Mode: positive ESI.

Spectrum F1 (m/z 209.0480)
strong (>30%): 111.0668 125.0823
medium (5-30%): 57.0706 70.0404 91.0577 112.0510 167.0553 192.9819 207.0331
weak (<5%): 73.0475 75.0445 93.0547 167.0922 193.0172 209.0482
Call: Likely metal adduct ion. This scan alone may not settle the call. Estimated probability 0.95. Eluted at 15.8 min.

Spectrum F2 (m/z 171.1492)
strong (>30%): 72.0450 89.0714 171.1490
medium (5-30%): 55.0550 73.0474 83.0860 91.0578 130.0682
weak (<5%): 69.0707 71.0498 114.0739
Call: Likely formula C9H18N2O ([M+H]+, ion C9H19N2O+). Estimated probability 0.88. Eluted at 15.8 min.
Peak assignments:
55.0550: C4H7+ (C5H12N2O lost)
72.0450: C3H6NO+ (C6H13N lost)
83.0860: C6H11+ (C3H8N2O lost)
89.0714: C3H9N2O+ (C6H10 lost)
171.1490: C9H19N2O+ (precursor)
Ranked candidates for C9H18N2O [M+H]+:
3-Cyclohexyl-1,1-dimethylurea, CN(C)C(=O)NC1CCCCC1 15%
something else 85%

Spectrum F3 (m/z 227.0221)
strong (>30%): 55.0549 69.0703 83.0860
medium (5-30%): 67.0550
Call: Likely siloxane background ion. This scan alone may not settle the call. Estimated probability 0.93. Eluted at 15.8 min.

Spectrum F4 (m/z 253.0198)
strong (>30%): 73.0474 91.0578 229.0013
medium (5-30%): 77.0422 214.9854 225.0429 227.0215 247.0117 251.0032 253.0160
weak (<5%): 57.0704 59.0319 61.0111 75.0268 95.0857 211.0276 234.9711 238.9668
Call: Probably not a sample metabolite as such: iron adduct ion, FeC7H17O4S+. Estimated probability 0.92. Eluted at 15.8 min.

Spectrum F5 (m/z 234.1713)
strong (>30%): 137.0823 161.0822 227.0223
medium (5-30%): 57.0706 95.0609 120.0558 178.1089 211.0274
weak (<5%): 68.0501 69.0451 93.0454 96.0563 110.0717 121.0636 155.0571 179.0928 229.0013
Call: Likely formula C12H19N5 ([M+H]+, ion C12H20N5+). Estimated probability 0.75. Eluted at 15.9 min.
Peak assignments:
57.0706: C4H9+ (C8H11N5 lost)
95.0609: C5H7N2+ (C7H13N3 lost)
96.0563: C4H6N3+ (C8H14N2 lost)
110.0717: C5H8N3+ (C7H12N2 lost)
120.0558: C6H6N3+ (C6H14N2 lost)
137.0823: C6H9N4+ (C6H11N lost)
161.0822: C8H9N4+ (C4H11N lost)
178.1089: C8H12N5+ (C4H8 lost)

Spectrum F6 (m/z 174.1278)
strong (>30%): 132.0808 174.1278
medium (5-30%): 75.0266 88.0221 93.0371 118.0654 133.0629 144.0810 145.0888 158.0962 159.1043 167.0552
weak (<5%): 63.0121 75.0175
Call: [M+H]+ of C12H15N; best candidate, uncertain: 2,2,4-Trimethyl-1,2-dihydroquinoline, CC1=CC(C)(C)Nc2ccccc21. Estimated probability 0.54. Eluted at 15.9 min.
Peak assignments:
118.0654: C8H8N+ (C4H8 lost)
132.0808: C9H10N+ (C3H6 lost)
144.0810: C10H10N+ (C2H6 lost)
145.0888: C10H11N+•
158.0962: C11H12N+ (CH4 lost)
159.1043: C11H13N+•
174.1278: C12H16N+ (precursor)
Ranked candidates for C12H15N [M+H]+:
2,2,4-Trimethyl-1,2-dihydroquinoline, CC1=CC(C)(C)Nc2ccccc21 54%
something else 46%

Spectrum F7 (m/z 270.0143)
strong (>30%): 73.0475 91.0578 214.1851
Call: Likely siloxane background ion. This scan alone may not settle the call. Estimated probability 0.93. Eluted at 15.9 min.

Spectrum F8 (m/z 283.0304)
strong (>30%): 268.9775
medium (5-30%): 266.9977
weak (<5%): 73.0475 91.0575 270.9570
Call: Likely inorganic or metal-containing ion. Estimated probability 0.80. Eluted at 15.9 min.

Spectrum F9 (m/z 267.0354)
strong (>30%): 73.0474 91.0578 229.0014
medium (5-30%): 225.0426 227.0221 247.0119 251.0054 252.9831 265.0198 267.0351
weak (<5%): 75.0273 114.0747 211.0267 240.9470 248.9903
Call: Likely metal adduct ion. This scan alone may not settle the call. Estimated probability 0.95. Eluted at 15.9 min.

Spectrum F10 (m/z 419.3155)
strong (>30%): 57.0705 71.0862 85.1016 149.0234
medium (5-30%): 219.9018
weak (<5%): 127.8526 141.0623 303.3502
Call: Likely formula C26H42O4 ([M+H]+, ion C26H43O4+). Class: Benzene and substituted derivatives. Estimated probability 0.98. Eluted at 15.9 min.
Peak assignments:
57.0705: C4H9+
71.0862: C5H11+
85.1016: C6H13+
149.0234: C8H5O3+
Ranked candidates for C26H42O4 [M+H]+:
Diisononyl phthalate, CC(C)CCCCCCOC(=O)c1ccccc1C(=O)OCCCCCCC(C)C 30%
Bis(3,5,5-trimethylhexyl) phthalate, CC(CCOC(=O)c1ccccc1C(=O)OCCC(C)CC(C)(C)C)CC(C)(C)C 5%
bis(2,4-dimethylheptyl) benzene-1,2-dicarboxylate, CCCC(C)CC(C)COC(=O)c1ccccc1C(=O)OCC(C)CC(C)CCC 3%
something else 62%

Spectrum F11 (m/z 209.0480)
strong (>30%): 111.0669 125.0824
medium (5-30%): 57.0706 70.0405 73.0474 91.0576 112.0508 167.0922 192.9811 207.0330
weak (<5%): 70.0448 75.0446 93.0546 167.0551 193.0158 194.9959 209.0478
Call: Likely metal adduct ion. This scan alone may not settle the call. Estimated probability 0.95. Eluted at 15.9 min.

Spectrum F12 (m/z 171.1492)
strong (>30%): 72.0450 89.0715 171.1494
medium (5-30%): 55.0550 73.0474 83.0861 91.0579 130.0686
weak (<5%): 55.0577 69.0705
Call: Likely formula C9H18N2O ([M+H]+, ion C9H19N2O+). Estimated probability 0.88. Eluted at 15.9 min.
Peak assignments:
55.0550: C4H7+ (C5H12N2O lost)
72.0450: C3H6NO+ (C6H13N lost)
83.0861: C6H11+ (C3H8N2O lost)
89.0715: C3H9N2O+ (C6H10 lost)
171.1494: C9H19N2O+ (precursor)
Ranked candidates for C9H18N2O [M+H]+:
3-Cyclohexyl-1,1-dimethylurea, CN(C)C(=O)NC1CCCCC1 15%
something else 85%

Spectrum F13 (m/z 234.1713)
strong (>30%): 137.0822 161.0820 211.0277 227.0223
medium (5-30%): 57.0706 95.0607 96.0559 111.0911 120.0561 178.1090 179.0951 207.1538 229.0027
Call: Likely formula C12H19N5 ([M+H]+, ion C12H20N5+). Estimated probability 0.74. Eluted at 15.9 min.
Peak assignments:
57.0706: C4H9+ (C8H11N5 lost)
95.0607: C5H7N2+ (C7H13N3 lost)
96.0559: C4H6N3+ (C8H14N2 lost)
111.0911: C6H11N2+ (C6H9N3 lost)
120.0561: C6H6N3+ (C6H14N2 lost)
137.0822: C6H9N4+ (C6H11N lost)
161.0820: C8H9N4+ (C4H11N lost)
178.1090: C8H12N5+ (C4H8 lost)

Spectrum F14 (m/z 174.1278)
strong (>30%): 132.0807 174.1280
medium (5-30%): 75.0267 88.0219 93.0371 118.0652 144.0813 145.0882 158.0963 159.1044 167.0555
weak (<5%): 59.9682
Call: [M+H]+ of C12H15N; best candidate, uncertain: 2,2,4-Trimethyl-1,2-dihydroquinoline, CC1=CC(C)(C)Nc2ccccc21. Estimated probability 0.54. Eluted at 16.0 min.
Peak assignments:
118.0652: C8H8N+ (C4H8 lost)
132.0807: C9H10N+ (C3H6 lost)
144.0813: C10H10N+ (C2H6 lost)
145.0882: C10H11N+•
158.0963: C11H12N+ (CH4 lost)
159.1044: C11H13N+•
174.1280: C12H16N+ (precursor)
Ranked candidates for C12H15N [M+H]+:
2,2,4-Trimethyl-1,2-dihydroquinoline, CC1=CC(C)(C)Nc2ccccc21 54%
something else 46%

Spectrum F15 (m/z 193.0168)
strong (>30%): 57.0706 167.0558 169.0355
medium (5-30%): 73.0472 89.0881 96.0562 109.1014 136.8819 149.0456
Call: Likely siloxane background ion. Estimated probability 0.95. Eluted at 16.0 min.

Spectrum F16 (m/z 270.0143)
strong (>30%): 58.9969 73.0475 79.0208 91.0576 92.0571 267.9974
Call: Likely siloxane background ion. This scan alone may not settle the call. Estimated probability 0.93. Eluted at 16.0 min.

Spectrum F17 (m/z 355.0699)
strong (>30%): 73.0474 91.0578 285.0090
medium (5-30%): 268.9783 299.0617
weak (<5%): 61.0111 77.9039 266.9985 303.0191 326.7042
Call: Likely siloxane background ion. Estimated probability 0.95. Eluted at 16.0 min.

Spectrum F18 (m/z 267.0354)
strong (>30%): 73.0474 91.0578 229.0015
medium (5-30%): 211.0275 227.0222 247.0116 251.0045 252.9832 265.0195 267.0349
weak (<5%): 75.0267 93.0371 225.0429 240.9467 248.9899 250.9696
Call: Likely metal adduct ion. This scan alone may not settle the call. Estimated probability 0.95. Eluted at 16.0 min.

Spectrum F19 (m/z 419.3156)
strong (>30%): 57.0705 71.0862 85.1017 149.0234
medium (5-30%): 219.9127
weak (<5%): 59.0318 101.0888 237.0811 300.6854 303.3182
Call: Likely formula C26H42O4 ([M+H]+, ion C26H43O4+). Estimated probability 0.97. Eluted at 16.0 min.
Peak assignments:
57.0705: C4H9+
71.0862: C5H11+
85.1017: C6H13+
149.0234: C8H5O3+
Ranked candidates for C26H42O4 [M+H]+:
Diisononyl phthalate, CC(C)CCCCCCOC(=O)c1ccccc1C(=O)OCCCCCCC(C)C 30%
Bis(3,5,5-trimethylhexyl) phthalate, CC(CCOC(=O)c1ccccc1C(=O)OCCC(C)CC(C)(C)C)CC(C)(C)C 5%
bis(2,4-dimethylheptyl) benzene-1,2-dicarboxylate, CCCC(C)CC(C)COC(=O)c1ccccc1C(=O)OCC(C)CC(C)CCC 3%
something else 62%

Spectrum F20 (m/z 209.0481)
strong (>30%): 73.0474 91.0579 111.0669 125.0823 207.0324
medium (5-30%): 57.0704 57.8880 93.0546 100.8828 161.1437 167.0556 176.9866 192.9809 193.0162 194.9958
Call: Likely metal adduct ion. This scan alone may not settle the call. Estimated probability 0.95. Eluted at 16.0 min.

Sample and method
Instrument: Q Exactive HF
Preparation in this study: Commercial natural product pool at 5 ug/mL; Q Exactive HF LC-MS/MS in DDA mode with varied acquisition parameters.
Sample metadata: dose: 5 ug/mL; method: DDA, NCE 40; material: commercial natural products pool
Title: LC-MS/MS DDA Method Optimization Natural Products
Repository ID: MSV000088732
